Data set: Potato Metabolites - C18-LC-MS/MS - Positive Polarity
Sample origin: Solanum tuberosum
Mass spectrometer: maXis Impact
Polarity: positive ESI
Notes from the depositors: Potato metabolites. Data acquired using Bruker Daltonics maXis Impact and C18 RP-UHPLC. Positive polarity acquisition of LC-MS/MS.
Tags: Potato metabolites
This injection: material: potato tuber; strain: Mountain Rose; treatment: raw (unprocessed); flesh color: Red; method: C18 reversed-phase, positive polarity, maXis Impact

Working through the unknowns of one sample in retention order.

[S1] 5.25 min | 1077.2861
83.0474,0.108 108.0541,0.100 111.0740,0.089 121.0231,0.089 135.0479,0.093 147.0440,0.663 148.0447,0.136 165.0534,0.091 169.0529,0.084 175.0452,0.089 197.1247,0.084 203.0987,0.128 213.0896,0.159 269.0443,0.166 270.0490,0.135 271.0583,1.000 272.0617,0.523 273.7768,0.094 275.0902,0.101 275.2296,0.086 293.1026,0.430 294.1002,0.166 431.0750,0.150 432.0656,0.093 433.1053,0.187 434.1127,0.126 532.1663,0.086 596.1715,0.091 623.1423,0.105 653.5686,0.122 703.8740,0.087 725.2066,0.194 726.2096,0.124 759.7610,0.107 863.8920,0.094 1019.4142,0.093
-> Ion formula probably C52H53O25+. This ion alone may not settle the call. Estimated probability 0.76.
Peaks: 147.0440 = C9H7O2+; 269.0443 = C15H9O5+; 275.0902 = C15H15O5+; 293.1026 = C15H17O6+; 431.0750 = C24H15O8+; 433.1053 = C28H17O5+; 434.1127 = C28H18O5+•; 725.2066 = C36H37O16+

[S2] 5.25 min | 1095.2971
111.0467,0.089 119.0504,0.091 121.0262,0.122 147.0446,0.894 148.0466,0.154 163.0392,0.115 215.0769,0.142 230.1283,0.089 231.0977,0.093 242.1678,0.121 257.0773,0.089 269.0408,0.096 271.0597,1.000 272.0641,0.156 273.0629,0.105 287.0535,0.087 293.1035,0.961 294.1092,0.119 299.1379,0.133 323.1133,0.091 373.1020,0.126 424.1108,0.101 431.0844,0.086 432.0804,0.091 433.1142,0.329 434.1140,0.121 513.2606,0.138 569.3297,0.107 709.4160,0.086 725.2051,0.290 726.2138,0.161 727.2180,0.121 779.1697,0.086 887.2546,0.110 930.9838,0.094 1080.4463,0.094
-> [M]+ of C52H55O26; a weak lead is COc1cc(C=CC(=O)OCC2OC(OC3C(Oc4cc5c(OC6OC(CO)C(O)C(O)C6O)cc(O)cc5[o+]c4-c4ccc(O)cc4)OC(COC(=O)C=Cc4ccc(O)c(O)c4)C(O)C3O)C(O)C(O)C2O)ccc1O or something close to it. Likely class: Flavonoids. Estimated probability 0.50.
Peaks: 147.0446 = C9H7O2+; 163.0392 = C9H7O3+; 215.0769 = C6H15O8+; 242.1678 = C17H22O+•; 271.0597 = C15H11O5+; 287.0535 = C15H11O6+; 293.1035 = C15H17O6+; 323.1133 = C16H19O7+; 424.1108 = C30H16O3+•; 433.1142 = C21H21O10+; 434.1140 = C28H18O5+•; 725.2051 = C36H37O16+; 887.2546 = C49H43O16+

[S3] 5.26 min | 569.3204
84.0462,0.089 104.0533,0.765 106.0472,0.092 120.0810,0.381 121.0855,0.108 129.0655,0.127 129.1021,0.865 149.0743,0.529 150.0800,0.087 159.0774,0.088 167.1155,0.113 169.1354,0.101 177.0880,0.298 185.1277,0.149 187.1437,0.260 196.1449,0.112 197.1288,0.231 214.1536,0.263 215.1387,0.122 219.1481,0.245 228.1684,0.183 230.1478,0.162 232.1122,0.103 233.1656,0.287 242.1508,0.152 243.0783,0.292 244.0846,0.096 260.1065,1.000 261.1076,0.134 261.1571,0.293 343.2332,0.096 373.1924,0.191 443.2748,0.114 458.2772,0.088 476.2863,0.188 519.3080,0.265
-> Low-mass fragments fit 129.0655 C5H9N2O2+, 120.0810 C8H10N+. No confident formula. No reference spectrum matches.

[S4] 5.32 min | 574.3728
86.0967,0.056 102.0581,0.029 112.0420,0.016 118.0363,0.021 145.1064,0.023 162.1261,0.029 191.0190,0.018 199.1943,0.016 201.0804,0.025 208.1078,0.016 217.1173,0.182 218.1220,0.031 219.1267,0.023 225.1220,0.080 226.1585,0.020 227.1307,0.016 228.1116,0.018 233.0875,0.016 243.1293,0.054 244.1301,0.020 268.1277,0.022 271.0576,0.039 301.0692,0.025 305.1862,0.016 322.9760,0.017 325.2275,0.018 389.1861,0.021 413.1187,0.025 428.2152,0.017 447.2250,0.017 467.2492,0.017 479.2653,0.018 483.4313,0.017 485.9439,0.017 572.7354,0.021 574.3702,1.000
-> Low-mass fragments fit 86.0967 C5H12N+. No confident formula. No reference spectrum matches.

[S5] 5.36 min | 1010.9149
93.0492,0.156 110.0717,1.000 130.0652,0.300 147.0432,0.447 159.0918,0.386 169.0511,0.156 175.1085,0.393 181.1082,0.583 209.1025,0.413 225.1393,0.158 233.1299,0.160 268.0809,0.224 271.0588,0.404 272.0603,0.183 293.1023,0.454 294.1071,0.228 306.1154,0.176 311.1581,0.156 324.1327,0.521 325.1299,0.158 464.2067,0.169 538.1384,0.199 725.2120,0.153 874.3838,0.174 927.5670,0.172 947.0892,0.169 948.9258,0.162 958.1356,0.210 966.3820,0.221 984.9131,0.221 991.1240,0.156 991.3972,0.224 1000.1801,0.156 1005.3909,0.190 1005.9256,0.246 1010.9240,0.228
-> Low-mass fragments fit 159.0918 C10H11N2+, 130.0652 C9H8N+. No confident formula. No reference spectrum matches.

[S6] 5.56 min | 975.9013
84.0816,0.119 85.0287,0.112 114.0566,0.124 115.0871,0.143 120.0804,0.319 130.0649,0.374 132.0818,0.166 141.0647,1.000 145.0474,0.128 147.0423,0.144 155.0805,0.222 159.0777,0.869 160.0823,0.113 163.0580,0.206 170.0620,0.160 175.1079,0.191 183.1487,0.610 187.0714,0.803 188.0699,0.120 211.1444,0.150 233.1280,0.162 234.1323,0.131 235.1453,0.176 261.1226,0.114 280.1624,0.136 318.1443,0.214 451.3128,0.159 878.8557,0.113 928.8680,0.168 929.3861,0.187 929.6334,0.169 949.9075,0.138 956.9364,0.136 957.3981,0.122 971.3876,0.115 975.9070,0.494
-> Low-mass fragments fit 132.0818 C9H10N+, 130.0649 C9H8N+, 120.0804 C8H10N+, 115.0871 C5H11N2O+, 85.0287 C4H5O2+, 84.0816 C5H10N+. No confident formula. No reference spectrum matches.

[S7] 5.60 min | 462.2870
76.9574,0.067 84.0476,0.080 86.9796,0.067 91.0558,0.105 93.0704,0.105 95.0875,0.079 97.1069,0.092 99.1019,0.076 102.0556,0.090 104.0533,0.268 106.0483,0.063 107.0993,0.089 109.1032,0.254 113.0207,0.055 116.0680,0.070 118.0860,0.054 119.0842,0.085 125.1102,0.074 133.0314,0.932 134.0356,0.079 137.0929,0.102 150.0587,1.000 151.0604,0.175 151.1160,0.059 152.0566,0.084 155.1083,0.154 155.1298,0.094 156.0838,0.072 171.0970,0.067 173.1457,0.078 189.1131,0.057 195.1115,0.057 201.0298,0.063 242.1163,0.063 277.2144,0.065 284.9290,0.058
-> Ion formula probably C23H44NO6S+. This scan alone may not settle the call. Estimated probability 0.76.
Peaks: 93.0704 = C7H9+; 102.0556 = C4H8NO2+; 104.0533 = C4H10NS+; 118.0860 = C5H12NO2+; 133.0314 = C5H9O2S+; 150.0587 = C5H12NO2S+; 156.0838 = C8H14NS+; 189.1131 = C9H17O4+; 242.1163 = C15H16NO2+

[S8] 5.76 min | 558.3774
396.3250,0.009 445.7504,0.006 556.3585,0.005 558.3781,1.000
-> Ion formula probably C33H52NO6+. This scan alone may not settle the call.

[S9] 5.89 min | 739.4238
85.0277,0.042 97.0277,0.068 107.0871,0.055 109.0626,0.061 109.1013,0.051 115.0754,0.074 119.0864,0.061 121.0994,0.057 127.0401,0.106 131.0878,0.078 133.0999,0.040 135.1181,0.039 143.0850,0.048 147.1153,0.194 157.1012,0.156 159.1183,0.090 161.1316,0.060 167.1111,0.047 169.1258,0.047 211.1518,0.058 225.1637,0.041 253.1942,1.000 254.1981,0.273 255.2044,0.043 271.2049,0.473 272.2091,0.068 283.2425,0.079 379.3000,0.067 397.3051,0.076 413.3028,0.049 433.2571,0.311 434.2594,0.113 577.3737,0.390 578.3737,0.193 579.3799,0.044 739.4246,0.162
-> [M+H-H2O]+ of C39H64O14; a weak lead is CC(CCC1(O)OC2CC3C4CC=C5CC(OC6OC(CO)C(O)C(O)C6O)CCC5(C)C4CCC3(C)C2C1C)COC1OC(CO)C(O)C(O)C1O or something close to it. Likely class: Steroids and steroid derivatives. Estimated probability 0.51.
Peaks: 85.0277 = C4H5O2+; 97.0277 = C5H5O2+; 109.1013 = C8H13+; 115.0754 = C6H11O2+; 119.0864 = C9H11+; 143.0850 = C11H11+; 157.1012 = C12H13+; 161.1316 = C12H17+; 225.1637 = C17H21+; 253.1942 = C19H25+; 271.2049 = C19H27O+; 283.2425 = C21H31+; 379.3000 = C27H39O+; 413.3028 = C27H41O3+; 433.2571 = C25H37O6+; 577.3737 = C33H53O8+; 739.4246 = precursor
Candidates, with the chance of each: CC(CCC1(O)OC2CC3C4CC=C5CC(OC6OC(CO)C(O)C(O)C6O)CCC5(C)C4CCC3(C)C2C1C)COC1OC(CO)C(O)C(O)C1O as [M+H-H2O]+: 13%; Funkioside C, CC1CCC2(OC1)OC1CC3C4CC=C5CC(OC6OC(CO)C(OC7OC(CO)C(O)C(O)C7O)C(O)C6O)CCC5(C)C4CCC3(C)C1C2C as [M+H]+: 13%; Melongoside F, CC1CCC2(OC1)OC1CC3C4CC=C5CC(OC6OC(CO)C(O)C(O)C6OC6OC(CO)C(O)C(O)C6O)CCC5(C)C4CCC3(C)C1C2C as [M+H]+: 7%; CC1CCC2(OC1)OC1CC3C4CC=C5CC(OC6OC(CO)C(O)C(OC7OC(CO)C(O)C(O)C7O)C6O)CCC5(C)C4CCC3(C)C1C2C as [M+H]+: 4%; something else: 63%

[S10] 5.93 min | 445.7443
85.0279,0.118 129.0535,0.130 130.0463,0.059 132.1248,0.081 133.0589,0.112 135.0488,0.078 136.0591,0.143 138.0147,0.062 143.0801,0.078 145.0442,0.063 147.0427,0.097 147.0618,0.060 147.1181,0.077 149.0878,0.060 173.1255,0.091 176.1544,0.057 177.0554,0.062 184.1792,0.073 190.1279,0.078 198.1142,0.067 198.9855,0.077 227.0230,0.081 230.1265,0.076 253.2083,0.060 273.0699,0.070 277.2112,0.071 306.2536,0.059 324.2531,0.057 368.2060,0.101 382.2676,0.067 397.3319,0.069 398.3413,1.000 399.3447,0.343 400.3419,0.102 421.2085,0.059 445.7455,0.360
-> Low-mass fragments fit 85.0279 C4H5O2+. No confident formula. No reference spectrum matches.

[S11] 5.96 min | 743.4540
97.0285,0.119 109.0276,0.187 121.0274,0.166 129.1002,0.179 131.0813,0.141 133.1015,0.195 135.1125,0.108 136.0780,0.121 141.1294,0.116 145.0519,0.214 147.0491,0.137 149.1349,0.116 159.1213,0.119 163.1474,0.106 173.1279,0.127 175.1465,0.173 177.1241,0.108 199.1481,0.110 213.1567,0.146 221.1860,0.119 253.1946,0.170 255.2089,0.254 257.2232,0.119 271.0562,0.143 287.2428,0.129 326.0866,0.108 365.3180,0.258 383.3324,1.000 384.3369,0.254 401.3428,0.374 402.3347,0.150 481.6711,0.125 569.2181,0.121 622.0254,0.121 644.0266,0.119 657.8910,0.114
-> Low-mass fragments fit 163.1474 C12H19+, 135.1125 C5H15N2O2+, 133.1015 C10H13+, 131.0813 C5H11N2O2+. No confident formula. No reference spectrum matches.

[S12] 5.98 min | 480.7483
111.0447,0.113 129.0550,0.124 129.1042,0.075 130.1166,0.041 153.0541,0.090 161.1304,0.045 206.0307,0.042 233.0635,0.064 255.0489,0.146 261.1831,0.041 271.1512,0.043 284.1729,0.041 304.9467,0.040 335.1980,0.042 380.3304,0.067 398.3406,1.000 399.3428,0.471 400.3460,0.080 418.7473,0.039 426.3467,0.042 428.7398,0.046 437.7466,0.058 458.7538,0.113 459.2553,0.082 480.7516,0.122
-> Low-mass fragments fit 129.0550 C6H9O3+, 111.0447 C6H7O2+. No confident formula. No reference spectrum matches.

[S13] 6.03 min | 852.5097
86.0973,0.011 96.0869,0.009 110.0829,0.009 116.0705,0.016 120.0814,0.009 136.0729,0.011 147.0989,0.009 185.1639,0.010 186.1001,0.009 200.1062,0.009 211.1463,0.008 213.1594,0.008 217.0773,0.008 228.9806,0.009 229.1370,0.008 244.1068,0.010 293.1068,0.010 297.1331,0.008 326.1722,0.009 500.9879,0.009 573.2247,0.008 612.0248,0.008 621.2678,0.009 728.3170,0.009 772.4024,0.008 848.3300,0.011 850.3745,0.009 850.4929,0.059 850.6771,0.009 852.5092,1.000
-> Low-mass fragments fit 120.0814 C8H10N+, 116.0705 C5H10NO2+, 86.0973 C5H12N+. No confident formula. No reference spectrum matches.

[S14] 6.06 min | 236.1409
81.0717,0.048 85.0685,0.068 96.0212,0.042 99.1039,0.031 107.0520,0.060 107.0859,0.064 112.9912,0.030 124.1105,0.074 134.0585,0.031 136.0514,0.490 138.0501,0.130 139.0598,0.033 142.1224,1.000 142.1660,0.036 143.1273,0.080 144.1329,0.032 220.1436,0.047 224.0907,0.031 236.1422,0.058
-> Low-mass fragments fit 107.0859 C8H11+. Ranked ion formulas (unconfirmed): C10H23NO3P+ 0.24. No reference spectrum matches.

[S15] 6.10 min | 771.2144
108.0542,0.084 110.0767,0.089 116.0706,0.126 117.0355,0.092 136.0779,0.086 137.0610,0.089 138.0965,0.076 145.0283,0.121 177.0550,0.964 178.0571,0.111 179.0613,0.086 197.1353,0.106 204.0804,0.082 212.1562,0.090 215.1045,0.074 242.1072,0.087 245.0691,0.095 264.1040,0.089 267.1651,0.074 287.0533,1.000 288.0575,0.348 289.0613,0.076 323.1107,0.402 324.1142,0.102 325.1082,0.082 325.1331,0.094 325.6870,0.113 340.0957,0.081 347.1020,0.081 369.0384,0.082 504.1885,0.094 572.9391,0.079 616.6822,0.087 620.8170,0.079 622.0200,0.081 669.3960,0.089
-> Ion formula C37H39O18+; adduct and structure open. Likely class: Flavonoids. This scan alone may not settle the call. Estimated probability 0.96.
Peaks: 145.0283 = C9H5O2+; 177.0550 = C10H9O3+; 323.1107 = C16H19O7+; 325.1082 = C19H17O5+

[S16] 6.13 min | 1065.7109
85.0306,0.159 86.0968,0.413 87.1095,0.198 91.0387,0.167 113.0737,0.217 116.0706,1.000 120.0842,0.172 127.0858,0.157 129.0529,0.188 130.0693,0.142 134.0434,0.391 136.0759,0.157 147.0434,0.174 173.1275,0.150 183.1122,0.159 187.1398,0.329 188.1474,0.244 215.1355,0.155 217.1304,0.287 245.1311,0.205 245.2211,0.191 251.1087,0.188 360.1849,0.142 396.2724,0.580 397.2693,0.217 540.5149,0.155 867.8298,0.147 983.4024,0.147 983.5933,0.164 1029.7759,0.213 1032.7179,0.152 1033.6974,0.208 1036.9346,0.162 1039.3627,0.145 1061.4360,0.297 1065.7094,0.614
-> Low-mass fragments fit 136.0759 C8H10NO+, 116.0706 C5H10NO2+, 91.0387 C3H7O3+, 86.0968 C5H12N+. No confident formula. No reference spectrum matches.
